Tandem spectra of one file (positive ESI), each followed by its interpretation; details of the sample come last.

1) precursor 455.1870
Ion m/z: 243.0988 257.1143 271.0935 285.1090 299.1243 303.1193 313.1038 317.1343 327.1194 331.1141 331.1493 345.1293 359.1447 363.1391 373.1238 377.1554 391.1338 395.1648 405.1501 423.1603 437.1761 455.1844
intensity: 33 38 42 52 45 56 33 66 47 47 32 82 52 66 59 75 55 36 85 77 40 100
assignment: [C15H15O3+] [C16H17O3+] - - - [C17H19O5+] - [C18H21O5+] [C19H19O5+] - [C19H23O5+] [C19H21O6+] [C20H23O6+] [C19H23O7+] [C20H21O7+] [C20H25O7+] [C20H23O8+] [C20H27O8+] [C21H25O8+] [C21H27O9+] [C22H29O9+] [C22H31O10+ precursor]
Result: Ion C22H31O10+, likely [M+H]+ of C22H30O10; structure open. (p = 0.80). Observed at 6.5 min.

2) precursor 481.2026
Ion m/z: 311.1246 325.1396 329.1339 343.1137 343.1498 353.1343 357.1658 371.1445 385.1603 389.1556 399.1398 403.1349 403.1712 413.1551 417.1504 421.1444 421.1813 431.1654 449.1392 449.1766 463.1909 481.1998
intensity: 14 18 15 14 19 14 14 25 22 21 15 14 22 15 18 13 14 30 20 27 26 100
assignment: - - [C19H21O5+] - [C20H23O5+] [C21H21O5+] [C21H25O5+] [C21H23O6+] [C22H25O6+] [C21H25O7+] [C22H23O7+] [C21H23O8+] [C22H27O7+] [C23H25O7+] [C22H25O8+] [C21H25O9+] [C22H29O8+] [C23H27O8+] - [C23H29O9+] [C24H31O9+] [C24H33O10+ precursor]
Result: Ion formula probably C24H33O10+. Another ion of the same compound would help confirm this. (p = 0.87). Observed at 6.4 min.

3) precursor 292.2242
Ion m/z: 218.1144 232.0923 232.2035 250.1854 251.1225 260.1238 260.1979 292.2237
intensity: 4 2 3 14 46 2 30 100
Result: Ion C18H30NO2+, likely [M+H]+ of C18H29NO2; structure open. Observed at 6.4 min.

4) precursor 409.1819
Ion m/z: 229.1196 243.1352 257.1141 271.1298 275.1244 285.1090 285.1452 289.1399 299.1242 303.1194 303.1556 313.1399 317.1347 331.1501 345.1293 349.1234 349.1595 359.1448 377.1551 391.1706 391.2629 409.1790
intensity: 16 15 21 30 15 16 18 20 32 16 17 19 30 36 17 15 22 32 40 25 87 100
assignment: [C15H17O2+] [C16H19O2+] [C16H17O3+] [C17H19O3+] [C16H19O4+] - [C18H21O3+] [C17H21O4+] [C18H19O4+] [C17H19O5+] [C18H23O4+] [C19H21O4+] [C18H21O5+] [C19H23O5+] [C19H21O6+] [C18H21O7+] [C19H25O6+] [C20H23O6+] [C20H25O7+] [C21H27O7+] - [C21H29O8+ precursor]
Result: Ion C21H29O8+, likely [M+H]+ of C21H28O8; structure open. (p = 0.95). Observed at 6.8 min.

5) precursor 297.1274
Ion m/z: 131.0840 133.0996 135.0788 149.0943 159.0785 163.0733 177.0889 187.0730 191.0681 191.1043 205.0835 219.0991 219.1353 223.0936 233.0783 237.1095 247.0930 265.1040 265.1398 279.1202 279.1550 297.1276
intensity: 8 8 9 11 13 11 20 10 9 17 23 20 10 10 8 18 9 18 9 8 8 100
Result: Fragments with one fitting formula: 135.0788 C9H11O+, 133.0996 C10H13+, 131.0840 C10H11+. Tentative formulas, best first: C13H22NaO6+ 0.13. Observed at 6.2 min.

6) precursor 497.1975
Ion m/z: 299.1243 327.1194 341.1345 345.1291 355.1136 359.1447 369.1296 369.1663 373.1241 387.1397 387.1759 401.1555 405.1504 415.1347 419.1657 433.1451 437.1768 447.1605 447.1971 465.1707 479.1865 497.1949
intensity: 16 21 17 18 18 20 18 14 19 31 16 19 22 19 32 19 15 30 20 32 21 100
assignment: [C18H19O4+] - - [C19H21O6+] - [C20H23O6+] [C21H21O6+] [C22H25O5+] - [C21H23O7+] [C22H27O6+] [C22H25O7+] [C21H25O8+] [C22H23O8+] [C22H27O8+] [C22H25O9+] [C22H29O9+] [C23H27O9+] - [C23H29O10+] [C24H31O10+] [C24H33O11+ precursor]
Result: Ion formula probably C24H33O11+. (p = 0.81). Observed at 6.6 min.

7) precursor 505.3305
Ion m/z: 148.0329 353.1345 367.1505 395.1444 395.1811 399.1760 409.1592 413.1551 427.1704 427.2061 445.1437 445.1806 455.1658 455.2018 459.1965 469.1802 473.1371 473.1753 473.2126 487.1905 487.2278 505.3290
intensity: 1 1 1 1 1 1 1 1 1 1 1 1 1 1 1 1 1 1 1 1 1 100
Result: Ion formula probably C24H50NaO9+. Another ion of the same compound would help confirm this. Observed at 6.8 min.

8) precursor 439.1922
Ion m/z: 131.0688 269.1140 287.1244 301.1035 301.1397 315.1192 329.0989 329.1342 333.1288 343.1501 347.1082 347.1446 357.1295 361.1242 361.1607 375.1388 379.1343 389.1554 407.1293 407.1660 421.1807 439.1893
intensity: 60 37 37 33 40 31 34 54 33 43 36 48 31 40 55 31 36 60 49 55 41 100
assignment: [C6H11O3+] - [C17H19O4+] - [C18H21O4+] - - [C19H21O5+] [C18H21O6+] [C20H23O5+] - [C19H23O6+] [C20H21O6+] [C19H21O7+] [C20H25O6+] [C20H23O7+] [C19H23O8+] [C21H25O7+] - [C21H27O8+] [C22H29O8+] [C22H31O9+ precursor]
Result: Ion C22H31O9+, likely [M+H]+ of C22H30O9; structure open. (p = 0.82). Observed at 6.2 min.

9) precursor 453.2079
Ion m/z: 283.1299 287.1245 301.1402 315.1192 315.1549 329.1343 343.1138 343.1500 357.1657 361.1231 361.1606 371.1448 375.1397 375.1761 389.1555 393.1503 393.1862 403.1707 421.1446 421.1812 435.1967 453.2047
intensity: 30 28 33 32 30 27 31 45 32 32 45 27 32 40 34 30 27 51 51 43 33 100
assignment: - [C17H19O4+] [C18H21O4+] - [C19H23O4+] - - [C20H23O5+] [C21H25O5+] - [C20H25O6+] [C21H23O6+] [C20H23O7+] [C21H27O6+] [C21H25O7+] [C20H25O8+] [C21H29O7+] [C22H27O7+] - [C22H29O8+] [C23H31O8+] [C23H33O9+ precursor]
Result: Ion formula probably C23H33O9+. (p = 0.72). Observed at 7.0 min.

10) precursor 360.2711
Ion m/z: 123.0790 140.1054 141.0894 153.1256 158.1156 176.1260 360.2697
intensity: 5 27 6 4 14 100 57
assignment: [C8H11O+] [C8H14NO+] [C8H13O2+] [C10H17O+] [C8H16NO2+] [C8H18NO3+] [C19H38NO5+ precursor]
Result: Ion C19H38NO5+, likely [M+H]+ of C19H37NO5; structure open. (p = 0.83). Observed at 6.7 min.

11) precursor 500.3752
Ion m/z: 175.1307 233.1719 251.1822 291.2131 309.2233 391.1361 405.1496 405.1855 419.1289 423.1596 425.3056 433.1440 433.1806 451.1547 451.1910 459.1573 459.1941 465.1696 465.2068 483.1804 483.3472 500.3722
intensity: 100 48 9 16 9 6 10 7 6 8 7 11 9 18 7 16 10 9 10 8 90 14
assignment: [C9H19O3+] [C12H25O4+] [C12H27O5+] - [C15H33O6+] - - - - - [C21H45O8+] - - - - - - - - - [C24H51O9+] [C24H54NO9+ precursor]
Result: [M+NH4]+ of C24H50O9; probably PPG (8), CC(O)COC(C)COC(C)COC(C)COC(C)COC(C)COC(C)COC(C)CO or a near isomer. (p = 0.70). Observed at 6.7 min.
Structure candidates for C24H50O9 [M+NH4]+, most likely first: PPG (8), CC(O)COC(C)COC(C)COC(C)COC(C)COC(C)COC(C)COC(C)CO 0.14; OCCCOCCCOCCCOCCCOCCCOCCCOCCCOCCCO 0.04; not listed 0.82

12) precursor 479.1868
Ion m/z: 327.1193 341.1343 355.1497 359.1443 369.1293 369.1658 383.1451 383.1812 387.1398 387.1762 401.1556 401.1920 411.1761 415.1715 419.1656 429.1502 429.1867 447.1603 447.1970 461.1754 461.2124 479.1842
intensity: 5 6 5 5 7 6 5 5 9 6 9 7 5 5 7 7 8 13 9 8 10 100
assignment: [C19H19O5+] [C20H21O5+] [C21H23O5+] [C20H23O6+] [C21H21O6+] [C22H25O5+] [C22H23O6+] [C23H27O5+] [C21H23O7+] [C22H27O6+] [C22H25O7+] [C23H29O6+] - [C23H27O7+] [C22H27O8+] [C23H25O8+] - [C23H27O9+] - [C24H29O9+] - [C24H31O10+ precursor]
Result: Ion C24H31O10+, likely [M+H]+ of C24H30O10; structure open. (p = 0.71). Observed at 6.8 min.

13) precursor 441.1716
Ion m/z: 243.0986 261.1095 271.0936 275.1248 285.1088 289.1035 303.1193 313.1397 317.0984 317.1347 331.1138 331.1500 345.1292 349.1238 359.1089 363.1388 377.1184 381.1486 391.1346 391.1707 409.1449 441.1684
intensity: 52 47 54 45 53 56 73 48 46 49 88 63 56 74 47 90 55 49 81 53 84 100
assignment: [C15H15O3+] [C15H17O4+] - [C16H19O4+] - [C16H17O5+] [C17H19O5+] [C19H21O4+] - [C18H21O5+] [C18H19O6+] [C19H23O5+] [C19H21O6+] [C18H21O7+] [C19H19O7+] [C19H23O7+] [C19H21O8+] - [C20H23O8+] - [C20H25O9+] [C21H29O10+ precursor]
Result: Ion C21H29O10+, likely [M+H]+ of C21H28O10; structure open. (p = 0.85). Observed at 6.4 min.

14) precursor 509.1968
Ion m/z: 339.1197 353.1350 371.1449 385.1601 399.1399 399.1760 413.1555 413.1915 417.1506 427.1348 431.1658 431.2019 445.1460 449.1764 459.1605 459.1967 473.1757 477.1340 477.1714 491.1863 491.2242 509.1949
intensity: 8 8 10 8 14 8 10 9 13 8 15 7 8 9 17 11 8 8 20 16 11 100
assignment: - - [C21H23O6+] [C22H25O6+] [C22H23O7+] [C23H27O6+] [C23H25O7+] [C24H29O6+] [C22H25O8+] [C23H23O8+] [C23H27O8+] [C24H31O7+] - [C23H29O9+] [C24H27O9+] - [C25H29O9+] - [C24H29O10+] [C25H31O10+] - [C25H33O11+ precursor]
Result: Ion formula probably C25H33O11+. (p = 0.75). Observed at 6.2 min.

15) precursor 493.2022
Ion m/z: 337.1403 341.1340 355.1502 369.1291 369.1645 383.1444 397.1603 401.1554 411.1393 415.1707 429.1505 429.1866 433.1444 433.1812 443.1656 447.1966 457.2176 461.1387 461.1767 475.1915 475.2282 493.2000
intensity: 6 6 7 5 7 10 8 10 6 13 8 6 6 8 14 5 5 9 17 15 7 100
assignment: - [C20H21O5+] [C21H23O5+] - [C22H25O5+] [C22H23O6+] [C23H25O6+] [C22H25O7+] [C23H23O7+] [C23H27O7+] [C23H25O8+] [C24H29O7+] [C22H25O9+] [C23H29O8+] [C24H27O8+] [C24H31O8+] - - - [C25H31O9+] - [C25H33O10+ precursor]
Result: Ion formula probably C25H33O10+. (p = 0.78). Observed at 6.4 min.

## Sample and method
MS platform: Orbitrap Fusion
Preparation in this study: Positive mode LC-MS/MS on an Orbitrap Fusion; MS2 acquisition.
Sample: method: positive mode, MS2, Orbitrap Fusion
Study: DOM Interlab-LCMS 2021 - lab20
